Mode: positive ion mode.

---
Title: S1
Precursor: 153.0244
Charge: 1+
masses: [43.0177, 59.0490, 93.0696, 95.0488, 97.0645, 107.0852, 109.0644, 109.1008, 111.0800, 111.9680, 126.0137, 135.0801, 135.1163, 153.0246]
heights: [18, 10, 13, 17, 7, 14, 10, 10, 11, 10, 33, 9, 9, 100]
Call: Neutral losses: HCN to 126.0137. Observed at 17.7 min.

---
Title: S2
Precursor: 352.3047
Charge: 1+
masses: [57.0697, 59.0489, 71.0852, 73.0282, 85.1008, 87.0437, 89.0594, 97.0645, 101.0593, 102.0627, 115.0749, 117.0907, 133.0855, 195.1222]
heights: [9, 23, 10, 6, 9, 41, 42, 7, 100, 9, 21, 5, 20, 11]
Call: [M+NH4]+ of C18H38O5; a weak lead is 2-[2-[2-(2-decoxyethoxy)ethoxy]ethoxy]ethanol, CCCCCCCCCCOCCOCCOCCOCCO or something close to it. Observed at 17.1 min.
Peak assignments: 57.0697: C4H9+ | 59.0489: C3H7O+ | 71.0852: C5H11+ | 73.0282: C3H5O2+ | 85.1008: C6H13+ | 87.0437: C4H7O2+ | 97.0645: C6H9O+ | 101.0593: C5H9O2+ | 115.0749: C6H11O2+ | 117.0907: C6H13O2+ | 195.1222: C8H19O5+

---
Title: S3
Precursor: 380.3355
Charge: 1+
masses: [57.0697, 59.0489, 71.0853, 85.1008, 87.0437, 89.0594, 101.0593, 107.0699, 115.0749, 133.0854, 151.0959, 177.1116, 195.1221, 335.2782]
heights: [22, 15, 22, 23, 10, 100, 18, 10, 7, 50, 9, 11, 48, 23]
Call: [M+NH4]+ of C20H42O5; probably 3,6,9,12-Tetraoxatetracosan-1-ol, CCCCCCCCCCCCOCCOCCOCCOCCO or a near isomer. Observed at 17.3 min.
Ranked candidates for C20H42O5 [M+NH4]+: 3,6,9,12-Tetraoxatetracosan-1-ol, CCCCCCCCCCCCOCCOCCOCCOCCO: 0.77 | 2-[2-[2-[2-(5-methylundecoxy)ethoxy]ethoxy]ethoxy]ethanol, CCCCCCC(C)CCCCOCCOCCOCCOCCO: 0.05 | other: 0.18
Peak assignments: 57.0697: C4H9+ | 59.0489: C3H7O+ | 71.0853: C5H11+ | 85.1008: C6H13+ | 87.0437: C4H7O2+ | 101.0593: C5H9O2+ | 107.0699: C4H11O3+ | 115.0749: C6H11O2+ | 151.0959: C6H15O4+ | 195.1221: C8H19O5+ | 335.2782: C18H39O5+ (C2H7N lost)

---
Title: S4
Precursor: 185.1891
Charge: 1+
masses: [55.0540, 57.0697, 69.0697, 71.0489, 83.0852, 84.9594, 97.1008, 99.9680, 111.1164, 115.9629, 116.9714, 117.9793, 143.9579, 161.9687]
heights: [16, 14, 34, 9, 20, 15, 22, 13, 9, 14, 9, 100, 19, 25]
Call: Likely formula C12H24O ([M+H]+, ion C12H25O+). Much of the strong signal is not assigned to this ion. Observed at 17.0 min.

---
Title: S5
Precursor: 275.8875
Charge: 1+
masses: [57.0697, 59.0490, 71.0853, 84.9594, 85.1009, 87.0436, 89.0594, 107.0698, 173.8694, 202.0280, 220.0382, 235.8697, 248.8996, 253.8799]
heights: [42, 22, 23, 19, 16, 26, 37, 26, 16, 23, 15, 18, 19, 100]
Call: Low-mass fragments fit 71.0853 C5H11+, 59.0490 C3H7O+, 57.0697 C4H9+. Observed at 17.0 min.

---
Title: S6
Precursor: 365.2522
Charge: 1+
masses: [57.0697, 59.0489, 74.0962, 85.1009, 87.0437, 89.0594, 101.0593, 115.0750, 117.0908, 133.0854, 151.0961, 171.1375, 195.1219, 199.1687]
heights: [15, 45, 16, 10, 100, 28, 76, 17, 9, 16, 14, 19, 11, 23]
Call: Ion formula probably C18H37O7+. Observed at 17.0 min.
Peak assignments: 57.0697: C4H9+ | 59.0489: C3H7O+ | 85.1009: C6H13+ | 87.0437: C4H7O2+ | 89.0594: C4H9O2+ | 101.0593: C5H9O2+ | 115.0750: C6H11O2+ | 117.0908: C6H13O2+ | 133.0854: C6H13O3+ | 151.0961: C6H15O4+ | 171.1375: C10H19O2+ | 195.1219: C8H19O5+ | 199.1687: C12H23O2+

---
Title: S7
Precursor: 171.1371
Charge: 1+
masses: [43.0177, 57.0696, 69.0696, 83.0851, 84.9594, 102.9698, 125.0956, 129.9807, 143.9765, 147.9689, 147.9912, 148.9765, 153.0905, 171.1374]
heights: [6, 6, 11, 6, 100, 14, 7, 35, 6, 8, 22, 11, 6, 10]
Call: Likely formula C10H18O2 ([M+H]+, ion C10H19O2+). Much of the strong signal is not assigned to this ion. Observed at 17.2 min.

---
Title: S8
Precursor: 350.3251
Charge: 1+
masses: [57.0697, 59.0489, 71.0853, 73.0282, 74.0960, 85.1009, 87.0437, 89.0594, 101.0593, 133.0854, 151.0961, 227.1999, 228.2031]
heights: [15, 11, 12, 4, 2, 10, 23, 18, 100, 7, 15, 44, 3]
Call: Likely formula C19H40O4 ([M+NH4]+, ion C19H44NO4+). Observed at 17.3 min.
Ranked candidates for C19H40O4 [M+NH4]+: 2-[2-(2-tridecoxyethoxy)ethoxy]ethanol, CCCCCCCCCCCCCOCCOCCOCCO: 0.45 | 2-[2-[2-(11-methyldodecoxy)ethoxy]ethoxy]ethanol, CC(C)CCCCCCCCCCOCCOCCOCCO: 0.05 | other: 0.50
Peak assignments: 57.0697: C4H9+ | 59.0489: C3H7O+ | 71.0853: C5H11+ | 73.0282: C3H5O2+ | 85.1009: C6H13+ | 87.0437: C4H7O2+ | 101.0593: C5H9O2+ | 151.0961: C6H15O4+

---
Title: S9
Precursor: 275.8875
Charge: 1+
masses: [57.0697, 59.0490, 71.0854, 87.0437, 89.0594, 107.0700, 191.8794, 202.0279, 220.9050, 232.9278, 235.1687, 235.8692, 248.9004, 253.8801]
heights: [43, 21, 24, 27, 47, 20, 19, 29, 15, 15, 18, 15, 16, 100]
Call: Low-mass fragments fit 71.0854 C5H11+, 59.0490 C3H7O+, 57.0697 C4H9+. Observed at 17.7 min.

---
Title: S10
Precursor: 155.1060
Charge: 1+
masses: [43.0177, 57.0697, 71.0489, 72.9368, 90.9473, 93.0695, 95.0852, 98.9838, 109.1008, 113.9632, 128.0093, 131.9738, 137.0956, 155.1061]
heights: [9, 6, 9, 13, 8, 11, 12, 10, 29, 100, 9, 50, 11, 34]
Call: Likely formula C9H14O2 ([M+H]+, ion C9H15O2+). Much of the strong signal is not assigned to this ion. Observed at 17.6 min.

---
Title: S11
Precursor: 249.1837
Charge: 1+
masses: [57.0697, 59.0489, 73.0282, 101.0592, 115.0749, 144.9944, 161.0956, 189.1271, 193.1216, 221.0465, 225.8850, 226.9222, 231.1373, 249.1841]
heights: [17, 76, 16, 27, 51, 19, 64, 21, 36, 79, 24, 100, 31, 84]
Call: Ion formula probably C16H25O2+. Observed at 17.7 min.
Peak assignments: 57.0697: C4H9+ | 59.0489: C3H7O+ | 73.0282: C3H5O2+ | 101.0592: C5H9O2+ | 115.0749: C6H11O2+ | 161.0956: C11H13O+ (C5H12O lost) | 189.1271: C13H17O+ (C3H8O lost) | 193.1216: C12H17O2+ (C4H8 lost) | 249.1841: C16H25O2+ precursor

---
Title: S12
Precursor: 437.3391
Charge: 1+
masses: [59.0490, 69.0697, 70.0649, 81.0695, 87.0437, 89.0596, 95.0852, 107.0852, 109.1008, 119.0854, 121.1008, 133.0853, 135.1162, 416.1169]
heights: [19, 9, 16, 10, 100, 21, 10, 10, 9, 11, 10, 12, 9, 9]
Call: Low-mass fragments fit 135.1162 C10H15+, 133.0853 C6H13O3+, 121.1008 C9H13+, 119.0854 C9H11+, 109.1008 C8H13+, 107.0852 C8H11+, 95.0852 C7H11+, 89.0596 C4H9O2+, 87.0437 C4H7O2+, 81.0695 C6H9+, 70.0649 C4H8N+, 69.0697 C5H9+, 59.0490 C3H7O+. Observed at 16.9 min.

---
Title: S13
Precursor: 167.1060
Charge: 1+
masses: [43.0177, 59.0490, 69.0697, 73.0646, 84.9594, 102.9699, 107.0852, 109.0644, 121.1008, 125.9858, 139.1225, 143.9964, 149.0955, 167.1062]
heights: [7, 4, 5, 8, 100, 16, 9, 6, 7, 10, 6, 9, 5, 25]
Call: Likely formula C10H14O2 ([M+H]+, ion C10H15O2+). Much of the strong signal is not assigned to this ion. Observed at 17.5 min.

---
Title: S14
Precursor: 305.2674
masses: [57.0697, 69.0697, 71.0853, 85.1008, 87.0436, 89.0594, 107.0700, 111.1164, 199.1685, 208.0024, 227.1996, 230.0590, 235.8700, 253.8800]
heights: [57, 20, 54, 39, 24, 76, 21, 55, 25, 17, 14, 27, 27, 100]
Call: Likely formula C17H36O4 ([M+H]+, ion C17H37O4+). Likely class: Organooxygen compounds. Observed at 17.4 min.
Ranked candidates for C17H36O4 [M+H]+: 2-[2-(2-undecoxyethoxy)ethoxy]ethanol, CCCCCCCCCCCOCCOCCOCCO: 0.16 | other: 0.84
Peak assignments: 57.0697: C4H9+ | 69.0697: C5H9+ | 71.0853: C5H11+ | 85.1008: C6H13+ | 87.0436: C4H7O2+ | 107.0700: C4H11O3+ | 111.1164: C8H15+ | 227.1996: C14H27O2+ (C3H10O2 lost)

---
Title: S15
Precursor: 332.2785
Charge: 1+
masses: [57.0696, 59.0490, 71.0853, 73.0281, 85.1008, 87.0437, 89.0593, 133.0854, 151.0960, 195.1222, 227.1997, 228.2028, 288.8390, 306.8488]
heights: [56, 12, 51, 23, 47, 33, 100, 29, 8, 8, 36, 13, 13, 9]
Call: Ion formula probably C18H38NO4+. This ion alone may not settle the call. Observed at 17.0 min.
Peak assignments: 57.0696: C4H9+ | 59.0490: C3H7O+ | 71.0853: C5H11+ | 73.0281: C3H5O2+ | 85.1008: C6H13+ | 87.0437: C4H7O2+ | 151.0960: C6H15O4+ | 227.1997: C14H27O2+

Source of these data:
Organism: Archangium primigenium
MS platform: Orbitrap Fusion
Method: Orbitrap Fusion
Project: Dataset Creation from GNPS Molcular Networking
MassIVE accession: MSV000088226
